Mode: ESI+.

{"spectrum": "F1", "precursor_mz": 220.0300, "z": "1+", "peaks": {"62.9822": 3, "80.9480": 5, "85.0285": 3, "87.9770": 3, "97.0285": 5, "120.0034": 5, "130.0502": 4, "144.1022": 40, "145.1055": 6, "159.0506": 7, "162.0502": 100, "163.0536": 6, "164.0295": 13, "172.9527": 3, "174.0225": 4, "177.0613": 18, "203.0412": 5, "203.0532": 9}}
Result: Tentative composition C6H12KO6+. What was isolated is the M+1 isotope of that ion. Observed at 0.3 min.

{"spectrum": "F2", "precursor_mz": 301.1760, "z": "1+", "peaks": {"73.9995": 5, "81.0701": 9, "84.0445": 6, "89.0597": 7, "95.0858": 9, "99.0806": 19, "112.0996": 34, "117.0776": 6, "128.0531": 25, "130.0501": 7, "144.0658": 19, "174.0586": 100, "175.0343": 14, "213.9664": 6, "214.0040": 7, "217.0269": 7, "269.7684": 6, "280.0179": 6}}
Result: Tentative composition C14H25N2O5+. Another ion of the same compound would help confirm this. Much of the strong signal is not assigned to this ion. Observed at 2.2 min.

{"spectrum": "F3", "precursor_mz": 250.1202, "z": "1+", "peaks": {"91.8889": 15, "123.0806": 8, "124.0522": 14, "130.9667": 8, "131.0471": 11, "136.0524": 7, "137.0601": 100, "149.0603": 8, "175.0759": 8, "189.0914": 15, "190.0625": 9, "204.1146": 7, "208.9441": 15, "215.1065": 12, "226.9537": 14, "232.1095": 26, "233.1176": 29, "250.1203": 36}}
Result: Mass differences fit H2O to 232.1095. By mass alone: 137.0601 C8H9O2+, 123.0806 C8H11O+. Observed at 3.5 min.

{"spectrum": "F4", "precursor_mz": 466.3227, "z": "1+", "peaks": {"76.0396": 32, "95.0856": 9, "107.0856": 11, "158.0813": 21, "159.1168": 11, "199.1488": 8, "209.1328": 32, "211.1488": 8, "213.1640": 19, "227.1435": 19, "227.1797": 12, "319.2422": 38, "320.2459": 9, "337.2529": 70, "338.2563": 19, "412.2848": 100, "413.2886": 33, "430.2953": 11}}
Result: By mass alone: 159.1168 C12H15+, 158.0813 C7H12NO3+, 107.0856 C8H11+, 95.0856 C7H11+, 76.0396 C2H6NO2+. Observed at 3.9 min.

{"spectrum": "F5", "precursor_mz": 505.2772, "z": "1+", "peaks": {"78.0123": 6, "81.0700": [7, "C6H9+"], "83.0147": 6, "125.0499": 6, "162.1322": 6, "170.0117": 7, "207.1517": 8, "217.0314": [12, "C6H10NaO7+"], "239.9333": 8, "329.2452": [100, "C20H34NaO2+"], "330.2484": 14, "420.1852": 8, "483.3351": 8}}
Result: C26H42NaO8+; most likely C26H42O8 as [M+Na]+. No structure assigned. Another ion of the same compound would help confirm this. Confidence 0.89. Observed at 4.5 min.

{"spectrum": "F6", "precursor_mz": 830.5690, "z": "1+", "peaks": {"57.0704": 4, "67.0547": 4, "71.0735": 4, "79.0545": 3, "81.0702": [8, "C6H9+"], "86.0965": [78, "C5H12N+"], "87.0998": 3, "88.9507": 3, "91.8899": 4, "93.0702": 3, "95.0858": [5, "C7H11+"], "131.0860": 3, "146.9820": [100, "C2H5NaO4P+"], "180.9243": 3, "184.0738": 72, "221.1292": 3, "550.4926": 3, "656.0126": 3}}
Result: C46H82NNaO8P+; most likely C46H82NO8P as [M+Na]+. No structure assigned. Likely class: Glycerophospholipids. Confidence 0.88. Observed at 6.3 min.

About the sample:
Organism or sample type: Homo sapiens
Mass spectrometer: Q Exactive
Study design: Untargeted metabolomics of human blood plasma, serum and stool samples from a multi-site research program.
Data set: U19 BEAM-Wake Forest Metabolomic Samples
Tags: Serum, Plasma, Fecal
MassIVE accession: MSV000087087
